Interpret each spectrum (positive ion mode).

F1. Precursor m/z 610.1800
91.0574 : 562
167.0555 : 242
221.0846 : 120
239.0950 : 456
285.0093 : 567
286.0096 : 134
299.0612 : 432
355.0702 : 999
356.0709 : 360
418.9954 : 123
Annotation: Likely siloxane background ion. (p = 0.95). It comes off at 11.8 min.

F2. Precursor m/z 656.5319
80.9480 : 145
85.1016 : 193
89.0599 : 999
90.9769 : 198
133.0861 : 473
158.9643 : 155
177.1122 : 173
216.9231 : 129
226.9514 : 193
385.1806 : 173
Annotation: [M+NH4]+ of C34H70O10; a weak lead is CCCCCCCCCCCCCCCCOCCOCCOCCOCCOCCOCCOCCOCCOCCO or something close to it. Likely class: Organooxygen compounds. (p = 0.52). It comes off at 11.8 min.
Candidates for C34H70O10 [M+NH4]+, with the chance of each: CCCCCCCCCCCCCCCCOCCOCCOCCOCCOCCOCCOCCOCCOCCO: 0.52; CCCCCCCCCCCCCCCCC(O)COCCOCCOCCOCCOCCOCCOCCOCCO: 0.03; none of these: 0.45
Peaks: 85.1016: C6H13+

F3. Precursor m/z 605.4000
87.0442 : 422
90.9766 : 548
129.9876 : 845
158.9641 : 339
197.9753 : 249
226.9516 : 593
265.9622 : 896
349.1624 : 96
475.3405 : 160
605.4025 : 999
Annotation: No formula scored well. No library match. It comes off at 11.9 min.

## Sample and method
Mass spectrometer: Q Exactive
Study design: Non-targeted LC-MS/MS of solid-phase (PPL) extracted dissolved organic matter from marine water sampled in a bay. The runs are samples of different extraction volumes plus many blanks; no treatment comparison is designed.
Run details: run type: blank; method: positive mode
Title: Marine DOM Hawaii K-Bay Survey
Keywords: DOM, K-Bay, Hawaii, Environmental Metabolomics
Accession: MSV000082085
